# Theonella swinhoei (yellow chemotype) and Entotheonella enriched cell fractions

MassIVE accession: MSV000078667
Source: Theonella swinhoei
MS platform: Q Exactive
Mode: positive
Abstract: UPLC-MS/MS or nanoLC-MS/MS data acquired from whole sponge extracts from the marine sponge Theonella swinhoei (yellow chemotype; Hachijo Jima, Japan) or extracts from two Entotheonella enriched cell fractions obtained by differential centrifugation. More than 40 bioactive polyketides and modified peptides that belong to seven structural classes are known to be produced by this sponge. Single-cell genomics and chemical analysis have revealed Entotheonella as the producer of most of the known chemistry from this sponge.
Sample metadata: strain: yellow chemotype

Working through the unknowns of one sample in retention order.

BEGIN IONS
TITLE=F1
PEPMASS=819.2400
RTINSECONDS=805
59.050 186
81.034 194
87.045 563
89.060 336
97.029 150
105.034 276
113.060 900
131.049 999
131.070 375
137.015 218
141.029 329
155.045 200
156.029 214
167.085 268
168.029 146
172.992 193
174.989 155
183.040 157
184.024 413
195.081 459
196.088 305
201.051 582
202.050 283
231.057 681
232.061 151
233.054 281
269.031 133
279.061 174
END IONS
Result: Small ions: 155.045 C6H7N2O3+, 141.029 C5H5N2O3+, 113.060 C6H9O2+, 97.029 C5H5O2+, 89.060 C4H9O2+, 87.045 C4H7O2+, 81.034 C5H5O+, 59.050 C3H7O+. Commonly read as 89.060 (polyethylene glycol unit), though other structures fit.

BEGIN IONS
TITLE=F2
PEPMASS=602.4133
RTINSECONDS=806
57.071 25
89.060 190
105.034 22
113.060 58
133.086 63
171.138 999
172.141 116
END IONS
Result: Tentative composition C28H60NO12+. A better scan would help confirm this. Estimated probability 0.72.
Peak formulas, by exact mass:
m/z 89.060 C4H9O2+
m/z 113.060 C6H9O2+
m/z 171.138 C10H19O2+
Structure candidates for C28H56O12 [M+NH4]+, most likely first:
0.28 CCCCCCCC(=O)OCCOCCOCCOCCOCCOCCOCCOCCOCCOCCO
0.14 CCCCC(CC)C(=O)OCCOCCOCCOCCOCCOCCOCCOCCOCCOCCO
0.58 none of these

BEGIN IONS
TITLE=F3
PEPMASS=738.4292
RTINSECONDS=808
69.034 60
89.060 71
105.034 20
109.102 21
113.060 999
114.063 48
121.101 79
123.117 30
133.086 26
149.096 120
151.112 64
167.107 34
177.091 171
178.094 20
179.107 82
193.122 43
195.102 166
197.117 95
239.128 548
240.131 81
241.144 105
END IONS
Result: Tentative formulas, best first: C35H64NO15+, score 0.71. If right, neutral C35H60O15, [M+NH4]+. Assuming C35H64NO15+: assigned ions: 241.144 C13H21O4+, 239.128 C13H19O4+, 197.117 C11H17O3+, 195.102 C11H15O3+, 193.122 C12H17O2+, 179.107 C11H15O2+, 177.091 C11H13O2+, 151.112 C10H15O+, 149.096 C10H13O+, 121.101 C9H13+, 113.060 C6H9O2+, 89.060 C4H9O2+, 69.034 C4H5O+.

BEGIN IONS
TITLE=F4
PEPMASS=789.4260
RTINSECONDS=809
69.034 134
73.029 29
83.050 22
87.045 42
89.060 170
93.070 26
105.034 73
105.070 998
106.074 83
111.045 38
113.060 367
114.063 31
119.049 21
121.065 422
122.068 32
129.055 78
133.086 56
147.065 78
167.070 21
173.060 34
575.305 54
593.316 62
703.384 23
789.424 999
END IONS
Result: Small ions: 113.060 C6H9O2+, 105.070 C8H9+, 89.060 C4H9O2+, 69.034 C4H5O+. Commonly read as 89.060 (polyethylene glycol unit), though other structures fit.

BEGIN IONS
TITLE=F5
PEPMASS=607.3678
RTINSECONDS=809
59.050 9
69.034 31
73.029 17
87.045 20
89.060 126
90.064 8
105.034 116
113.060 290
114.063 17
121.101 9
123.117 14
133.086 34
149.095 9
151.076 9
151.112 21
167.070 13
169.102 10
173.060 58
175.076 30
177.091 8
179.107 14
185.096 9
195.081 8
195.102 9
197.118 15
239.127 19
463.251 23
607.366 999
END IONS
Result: Small ions: 113.060 C6H9O2+, 89.060 C4H9O2+, 87.045 C4H7O2+, 73.029 C3H5O2+, 69.034 C4H5O+. Commonly read as 89.060 (polyethylene glycol unit), though other structures fit. Tentative formulas, best first: C28H56NaO12+, score 0.14.

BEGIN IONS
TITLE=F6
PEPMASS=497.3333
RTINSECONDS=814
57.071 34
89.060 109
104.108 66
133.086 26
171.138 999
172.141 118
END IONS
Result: Tentative composition C24H49O10+. Estimated probability 0.81.
Peak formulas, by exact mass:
m/z 89.060 C4H9O2+
m/z 171.138 C10H19O2+

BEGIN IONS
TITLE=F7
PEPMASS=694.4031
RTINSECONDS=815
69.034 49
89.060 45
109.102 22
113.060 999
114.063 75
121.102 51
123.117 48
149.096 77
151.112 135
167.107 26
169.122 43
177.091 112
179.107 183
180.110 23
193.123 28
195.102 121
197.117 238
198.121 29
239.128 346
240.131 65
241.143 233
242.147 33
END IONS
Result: Tentative composition C33H60NO14+. The call may need more than this one scan. Estimated probability 0.60.
Peak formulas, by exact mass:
m/z 69.034 C4H5O+
m/z 89.060 C4H9O2+
m/z 113.060 C6H9O2+
m/z 121.102 C9H13+
m/z 123.117 C9H15+
m/z 149.096 C10H13O+
m/z 151.112 C10H15O+
m/z 169.122 C10H17O2+
m/z 177.091 C11H13O2+
m/z 179.107 C11H15O2+
m/z 195.102 C11H15O3+
m/z 197.117 C11H17O3+
m/z 239.128 C13H19O4+
m/z 241.143 C13H21O4+

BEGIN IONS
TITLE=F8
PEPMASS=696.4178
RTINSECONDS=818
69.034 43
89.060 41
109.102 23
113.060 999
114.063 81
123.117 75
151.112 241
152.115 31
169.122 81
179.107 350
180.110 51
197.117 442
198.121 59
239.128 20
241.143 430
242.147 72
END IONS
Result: Small ions: 123.117 C9H15+, 113.060 C6H9O2+.

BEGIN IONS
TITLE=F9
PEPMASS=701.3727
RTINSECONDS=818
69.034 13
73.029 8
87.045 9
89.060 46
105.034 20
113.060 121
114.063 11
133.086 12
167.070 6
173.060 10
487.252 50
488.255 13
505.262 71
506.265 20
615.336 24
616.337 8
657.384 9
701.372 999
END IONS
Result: Small ions: 113.060 C6H9O2+, 89.060 C4H9O2+, 87.045 C4H7O2+, 73.029 C3H5O2+, 69.034 C4H5O+. Commonly read as 89.060 (polyethylene glycol unit), though other structures fit.

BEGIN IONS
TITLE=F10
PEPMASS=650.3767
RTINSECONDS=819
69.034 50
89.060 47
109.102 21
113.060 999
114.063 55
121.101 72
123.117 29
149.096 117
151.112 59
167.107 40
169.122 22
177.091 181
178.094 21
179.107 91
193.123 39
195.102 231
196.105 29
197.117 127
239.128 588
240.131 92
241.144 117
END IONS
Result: C31H56NO13+; most likely C31H52O13 as [M+NH4]+. No structure assigned. Estimated probability 0.82.
Peak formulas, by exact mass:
m/z 69.034 C4H5O+
m/z 89.060 C4H9O2+
m/z 113.060 C6H9O2+
m/z 121.101 C9H13+
m/z 149.096 C10H13O+
m/z 151.112 C10H15O+
m/z 167.107 C10H15O2+
m/z 177.091 C11H13O2+
m/z 179.107 C11H15O2+
m/z 195.102 C11H15O3+
m/z 197.117 C11H17O3+
m/z 239.128 C13H19O4+
m/z 241.144 C13H21O4+

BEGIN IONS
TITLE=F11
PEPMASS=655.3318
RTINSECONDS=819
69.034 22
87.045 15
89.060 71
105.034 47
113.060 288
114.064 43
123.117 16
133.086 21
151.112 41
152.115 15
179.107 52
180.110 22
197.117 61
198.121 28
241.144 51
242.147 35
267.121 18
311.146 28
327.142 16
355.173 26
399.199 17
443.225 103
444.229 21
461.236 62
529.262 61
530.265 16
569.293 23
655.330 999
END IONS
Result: C31H52NaO13+; most likely C31H52O13 as [M+Na]+. No structure assigned. Estimated probability 0.79.
Peak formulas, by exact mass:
m/z 69.034 C4H5O+
m/z 87.045 C4H7O2+
m/z 89.060 C4H9O2+
m/z 105.034 C7H5O+
m/z 113.060 C6H9O2+
m/z 123.117 C9H15+
m/z 151.112 C10H15O+
m/z 179.107 C11H15O2+
m/z 197.117 C11H17O3+
m/z 241.144 C13H21O4+
m/z 267.121 C12H20NaO5+
m/z 311.146 C14H24NaO6+
m/z 327.142 C14H24NaO7+
m/z 355.173 C16H28NaO7+
m/z 399.199 C18H32NaO8+
m/z 443.225 C20H36NaO9+
m/z 461.236 C20H38NaO10+ (C11H14O3 lost)
m/z 529.262 C24H42NaO11+ (C7H10O2 lost)
m/z 569.293 C27H46NaO11+ (C4H6O2 lost)
m/z 655.330 C31H52NaO13+ precursor

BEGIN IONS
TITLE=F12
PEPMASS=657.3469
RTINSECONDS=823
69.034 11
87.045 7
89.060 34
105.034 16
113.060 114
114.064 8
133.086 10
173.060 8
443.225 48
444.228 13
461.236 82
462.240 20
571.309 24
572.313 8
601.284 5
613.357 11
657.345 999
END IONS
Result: Small ions: 113.060 C6H9O2+, 89.060 C4H9O2+, 87.045 C4H7O2+, 69.034 C4H5O+. Commonly read as 89.060 (polyethylene glycol unit), though other structures fit.

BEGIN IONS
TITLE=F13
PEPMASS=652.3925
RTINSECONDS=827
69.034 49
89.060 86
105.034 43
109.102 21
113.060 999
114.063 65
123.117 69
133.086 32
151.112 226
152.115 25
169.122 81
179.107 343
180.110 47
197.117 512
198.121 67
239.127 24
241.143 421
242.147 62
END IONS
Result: Small ions: 123.117 C9H15+, 113.060 C6H9O2+, 89.060 C4H9O2+.

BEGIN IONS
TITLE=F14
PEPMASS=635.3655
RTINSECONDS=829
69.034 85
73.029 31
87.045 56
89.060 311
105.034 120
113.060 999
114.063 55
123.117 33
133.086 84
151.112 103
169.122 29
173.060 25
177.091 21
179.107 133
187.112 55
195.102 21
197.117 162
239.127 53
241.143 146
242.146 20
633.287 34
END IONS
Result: Tentative formulas, best first: C31H55O13+, score 0.69. If right, neutral C31H54O13, [M+H]+. Assuming C31H55O13+: main product ions: 241.143 C13H21O4+, 197.117 C11H17O3+, 187.112 C13H15O+, 179.107 C11H15O2+, 151.112 C10H15O+, 113.060 C6H9O2+, 105.034 C7H5O+, 89.060 C4H9O2+, 87.045 C4H7O2+, 69.034 C4H5O+.

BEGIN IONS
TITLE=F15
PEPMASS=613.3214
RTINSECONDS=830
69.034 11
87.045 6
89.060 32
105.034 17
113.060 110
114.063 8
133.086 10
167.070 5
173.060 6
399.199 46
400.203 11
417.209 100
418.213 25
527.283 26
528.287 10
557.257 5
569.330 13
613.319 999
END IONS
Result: Small ions: 89.060 C4H9O2+, 87.045 C4H7O2+, 69.034 C4H5O+. Commonly read as 89.060 (polyethylene glycol unit), though other structures fit.

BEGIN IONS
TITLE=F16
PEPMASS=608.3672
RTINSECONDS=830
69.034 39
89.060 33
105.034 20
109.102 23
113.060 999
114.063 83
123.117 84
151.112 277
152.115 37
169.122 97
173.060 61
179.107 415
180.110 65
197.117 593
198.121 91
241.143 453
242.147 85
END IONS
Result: Tentative composition C29H54NO12+. Estimated probability 0.61.
Peak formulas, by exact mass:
m/z 113.060 C6H9O2+
m/z 123.117 C9H15+
m/z 151.112 C10H15O+
m/z 169.122 C10H17O2+
m/z 173.060 C11H9O2+
m/z 179.107 C11H15O2+
m/z 197.117 C11H17O3+
m/z 241.143 C13H21O4+

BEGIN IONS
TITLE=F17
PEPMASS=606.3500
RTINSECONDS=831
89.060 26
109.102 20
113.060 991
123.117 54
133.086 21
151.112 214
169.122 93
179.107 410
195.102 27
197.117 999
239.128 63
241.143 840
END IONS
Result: Tentative formulas, best first: C29H52NO12+, score 0.68. Assuming C29H52NO12+: fragment formulas: 241.143 C13H21O4+, 239.128 C13H19O4+, 197.117 C11H17O3+, 179.107 C11H15O2+, 169.122 C10H17O2+, 151.112 C10H15O+, 123.117 C9H15+, 113.060 C6H9O2+.

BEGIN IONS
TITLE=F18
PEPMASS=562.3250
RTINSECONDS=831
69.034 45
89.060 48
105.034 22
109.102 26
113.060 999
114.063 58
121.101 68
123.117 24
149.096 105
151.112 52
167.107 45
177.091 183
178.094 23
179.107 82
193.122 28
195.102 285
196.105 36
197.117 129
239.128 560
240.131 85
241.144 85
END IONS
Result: Small ions: 121.101 C9H13+, 113.060 C6H9O2+.

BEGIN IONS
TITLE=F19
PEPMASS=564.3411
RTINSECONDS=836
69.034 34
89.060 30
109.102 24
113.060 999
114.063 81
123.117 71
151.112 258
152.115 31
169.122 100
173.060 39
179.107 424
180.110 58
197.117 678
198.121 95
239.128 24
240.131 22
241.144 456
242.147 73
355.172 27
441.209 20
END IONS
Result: Small ions: 123.117 C9H15+, 113.060 C6H9O2+.
